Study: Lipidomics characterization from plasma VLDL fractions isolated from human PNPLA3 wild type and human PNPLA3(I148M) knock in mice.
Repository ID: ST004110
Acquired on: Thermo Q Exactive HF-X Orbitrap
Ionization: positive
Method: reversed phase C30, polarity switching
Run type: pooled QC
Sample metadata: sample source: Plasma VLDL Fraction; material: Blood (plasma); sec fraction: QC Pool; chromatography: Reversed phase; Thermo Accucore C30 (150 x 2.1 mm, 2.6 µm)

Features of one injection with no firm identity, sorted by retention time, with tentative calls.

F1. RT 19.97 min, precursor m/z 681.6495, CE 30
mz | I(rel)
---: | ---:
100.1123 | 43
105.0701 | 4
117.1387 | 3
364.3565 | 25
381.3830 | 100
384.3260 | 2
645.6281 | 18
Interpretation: Composition C42H85N2O4+; not identified further.

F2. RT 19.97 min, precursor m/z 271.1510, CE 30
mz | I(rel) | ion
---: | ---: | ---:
61.9353 | 5 | 
83.0858 | 6 | C6H11+
95.0858 | 13 | 
108.8673 | 6 | 
109.1016 | 6 | 
113.9589 | 7 | 
139.8606 | 5 | 
170.1217 | 6 | 
175.1482 | 9 | 
183.9042 | 6 | 
209.1098 | 6 | 
211.0932 | 11 | C7H11N6O2+ (C3H8O lost)
229.1039 | 23 | C7H13N6O3+ (C3H6 lost)
271.1510 | 100 | C10H19N6O3+ precursor
Interpretation: Best ion formula, uncertain: C10H19N6O3+. This spectrum alone may not be enough to confirm it.

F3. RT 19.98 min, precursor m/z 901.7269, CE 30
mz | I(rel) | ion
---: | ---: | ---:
67.0548 | 54 | C5H7+
69.0704 | 39 | C5H9+
79.0547 | 18 | C6H7+
81.0703 | 100 | C6H9+
82.0736 | 24 | 
83.0859 | 44 | C6H11+
85.1016 | 17 | C6H13+
93.0701 | 29 | C7H9+
95.0858 | 92 | C7H11+
96.0891 | 33 | 
97.1014 | 31 | C7H13+
107.0857 | 19 | C8H11+
109.1013 | 54 | C8H13+
110.1046 | 19 | 
121.1011 | 38 | C9H13+
123.1167 | 33 | C9H15+
135.1167 | 26 | C10H15+
136.1202 | 18 | 
149.1322 | 19 | C11H17+
602.5188 | 16 | 
603.5268 | 22 | 
604.5301 | 17 | 
Interpretation: Best ion formula, uncertain: C57H98NaO6+. The spectrum may be mixed.

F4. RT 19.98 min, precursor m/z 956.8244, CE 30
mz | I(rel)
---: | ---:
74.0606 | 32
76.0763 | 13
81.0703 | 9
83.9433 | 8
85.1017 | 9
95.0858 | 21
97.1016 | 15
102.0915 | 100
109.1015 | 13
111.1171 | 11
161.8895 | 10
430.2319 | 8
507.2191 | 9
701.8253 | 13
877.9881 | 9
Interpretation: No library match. No formula scored well. Small ions: 111.1171 C8H15+, 109.1015 C8H13+, 102.0915 C5H12NO+, 97.1016 C7H13+, 95.0858 C7H11+, 85.1017 C6H13+, 81.0703 C6H9+, 74.0606 C3H8NO+.

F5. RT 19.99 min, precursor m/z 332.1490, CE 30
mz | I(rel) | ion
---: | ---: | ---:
149.0594 | 100 | C9H9O2+
162.0401 | 5 | C5H8NO5+
212.0129 | 30 | 
212.0243 | 7 | 
215.1507 | 5 | 
217.8405 | 4 | 
240.2681 | 5 | 
252.9128 | 5 | 
Interpretation: Best ion formula, uncertain: C18H22NO5+.

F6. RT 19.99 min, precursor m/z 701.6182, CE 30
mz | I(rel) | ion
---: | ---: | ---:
105.0700 | 12 | C8H9+
117.0699 | 7 | C9H9+
122.0964 | 4 | 
131.0854 | 11 | C10H11+
145.1010 | 4 | C11H13+
159.1165 | 2 | 
173.1323 | 3 | 
187.1475 | 2 | 
201.1633 | 2 | 
211.1643 | 4 | 
355.2987 | 15 | 
367.2988 | 6 | C26H39O+
384.3250 | 100 | 
401.3516 | 19 | 
Interpretation: Best ion formula, uncertain: C44H81N2O4+.
Ranked candidates for C44H80N2O4 [M+H]+: CCCCCCC(O)CCCCCCCCCCC(=O)NCc1cccc(CNC(=O)CCCCCCCCCCC(O)CCCCCC)c1: 0.51 | not listed: 0.49

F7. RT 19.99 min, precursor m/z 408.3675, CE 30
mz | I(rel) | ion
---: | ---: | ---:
81.0189 | 13 | CH5O4+
89.0601 | 100 | 
94.0267 | 11 | 
107.0707 | 10 | C4H11O3+
132.8770 | 10 | 
133.0859 | 58 | 
195.1227 | 50 | C8H19O5+
326.6929 | 11 | 
Interpretation: Tentatively 2-[2-[2-(2-tetradecoxyethoxy)ethoxy]ethoxy]ethanol, CCCCCCCCCCCCCCOCCOCCOCCOCCO or a related isomer (C22H46O5, [M+NH4]+). Class: Organooxygen compounds.
Ranked candidates for C22H46O5 [M+NH4]+: 2-[2-[2-(2-tetradecoxyethoxy)ethoxy]ethoxy]ethanol, CCCCCCCCCCCCCCOCCOCCOCCOCCO: 0.37 | not listed: 0.63

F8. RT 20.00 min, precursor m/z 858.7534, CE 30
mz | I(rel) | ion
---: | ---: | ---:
69.0454 | 12 | 
69.0705 | 13 | C5H9+
71.0861 | 30 | C5H11+
75.0265 | 13 | 
81.0704 | 33 | C6H9+
83.0859 | 21 | C6H11+
85.1016 | 18 | C6H13+
95.0859 | 29 | C7H11+
97.1014 | 16 | C7H13+
105.0704 | 12 | C8H9+
109.1015 | 31 | C8H13+
121.1013 | 19 | C9H13+
123.1168 | 16 | C9H15+
133.1013 | 16 | C10H13+
137.1323 | 14 | C10H17+
203.1793 | 24 | C15H23+
211.2021 | 100 | 
313.2731 | 19 | C19H37O3+
380.8609 | 15 | 
537.4856 | 22 | 
605.1604 | 14 | 
707.4033 | 13 | 
Interpretation: Best ion formula, uncertain: C54H100NO6+. Class: Glycerolipids.

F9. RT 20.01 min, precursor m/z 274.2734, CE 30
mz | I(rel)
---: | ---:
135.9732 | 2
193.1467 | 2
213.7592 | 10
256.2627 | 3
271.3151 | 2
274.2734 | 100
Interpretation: Best ion formula, uncertain: C16H36NO2+.

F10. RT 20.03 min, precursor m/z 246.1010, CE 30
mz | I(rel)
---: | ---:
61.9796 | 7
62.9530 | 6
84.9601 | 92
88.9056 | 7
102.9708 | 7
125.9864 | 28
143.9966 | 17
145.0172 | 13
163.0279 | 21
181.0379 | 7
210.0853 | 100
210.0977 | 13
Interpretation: Probably not a sample metabolite as such: calcium adduct ion, CaC9H20NO4+. This scan alone may not settle the call.

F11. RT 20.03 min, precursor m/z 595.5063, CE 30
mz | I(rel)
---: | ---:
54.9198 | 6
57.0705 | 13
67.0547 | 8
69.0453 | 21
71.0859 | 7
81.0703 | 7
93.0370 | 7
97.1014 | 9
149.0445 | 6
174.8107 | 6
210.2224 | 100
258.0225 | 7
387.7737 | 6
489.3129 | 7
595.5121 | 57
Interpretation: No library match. No formula scored well. Small ions: 149.0445 C5H9O5+, 97.1014 C7H13+, 81.0703 C6H9+, 71.0859 C5H11+, 69.0453 C3H5N2+, 67.0547 C5H7+.

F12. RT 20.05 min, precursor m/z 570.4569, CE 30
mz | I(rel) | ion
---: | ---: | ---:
77.0886 | 8 | 
87.0444 | 11 | C4H7O2+
89.0601 | 97 | C4H9O2+
112.0301 | 8 | 
133.0859 | 61 | C6H13O3+
177.1119 | 16 | C8H17O4+
210.2414 | 100 | 
210.2542 | 17 | 
210.2594 | 13 | 
252.0644 | 10 | 
300.2321 | 10 | C20H30NO+
512.7197 | 9 | 
Interpretation: C29H64NO9+; most likely C29H60O9 as [M+NH4]+. No structure assigned. This scan alone may not settle the call.
Ranked candidates for C29H60O9 [M+NH4]+: CCCCCCCCCCCC(C)OCCOCCOCCOCCOCCOCCOCCOCCO: 0.23 | CCCCCCCCCCCCCOCCOCCOCCOCCOCCOCCOCCOCCO: 0.13 | CCCCCCCCCCC(CC)OCCOCCOCCOCCOCCOCCOCCOCCO (in silico): 0.03 | CCCCCCC(CCCCCC)OCCOCCOCCOCCOCCOCCOCCOCCO (in silico): 0.03 | not listed: 0.58

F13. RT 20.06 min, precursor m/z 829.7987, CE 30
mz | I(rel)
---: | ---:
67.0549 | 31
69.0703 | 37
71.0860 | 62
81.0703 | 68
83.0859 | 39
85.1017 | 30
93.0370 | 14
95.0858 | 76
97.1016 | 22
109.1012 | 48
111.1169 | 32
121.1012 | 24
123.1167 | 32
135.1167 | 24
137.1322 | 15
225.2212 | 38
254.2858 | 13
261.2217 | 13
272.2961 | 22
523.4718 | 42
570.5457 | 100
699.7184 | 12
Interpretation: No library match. No formula scored well. Small ions: 137.1322 C10H17+, 135.1167 C10H15+, 123.1167 C9H15+, 121.1012 C9H13+, 111.1169 C8H15+, 109.1012 C8H13+, 97.1016 C7H13+, 95.0858 C7H11+, 85.1017 C6H13+, 83.0859 C6H11+, 81.0703 C6H9+, 71.0860 C5H11+, 69.0703 C5H9+.

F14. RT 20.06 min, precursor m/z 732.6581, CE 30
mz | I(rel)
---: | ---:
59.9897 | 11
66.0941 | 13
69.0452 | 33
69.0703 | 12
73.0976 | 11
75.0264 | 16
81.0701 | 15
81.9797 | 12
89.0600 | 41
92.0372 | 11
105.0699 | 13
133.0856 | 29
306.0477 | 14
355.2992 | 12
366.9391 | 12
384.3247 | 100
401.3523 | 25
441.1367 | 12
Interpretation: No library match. No formula scored well. Small ions: 133.0856 C6H13O3+, 105.0699 C8H9+, 89.0600 C4H9O2+, 81.0701 C6H9+, 69.0703 C5H9+, 69.0452 C3H5N2+. Often a marker: 133.0856 (polyethylene glycol unit), 89.0600 (polyethylene glycol unit); isomers are possible.

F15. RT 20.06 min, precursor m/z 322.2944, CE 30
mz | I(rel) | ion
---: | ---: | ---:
57.0704 | 25 | C4H9+
71.0860 | 28 | C5H11+
89.0601 | 100 | 
94.9507 | 17 | 
106.0686 | 16 | 
151.0966 | 39 | C6H15O4+
299.0611 | 33 | 
303.9055 | 17 | 
318.7667 | 16 | 
Interpretation: Tentatively 2-[2-(2-undecoxyethoxy)ethoxy]ethanol, CCCCCCCCCCCOCCOCCOCCO or a related isomer (C17H36O4, [M+NH4]+). Class: Organooxygen compounds.
Ranked candidates for C17H36O4 [M+NH4]+: 2-[2-(2-undecoxyethoxy)ethoxy]ethanol, CCCCCCCCCCCOCCOCCOCCO: 0.37 | not listed: 0.63
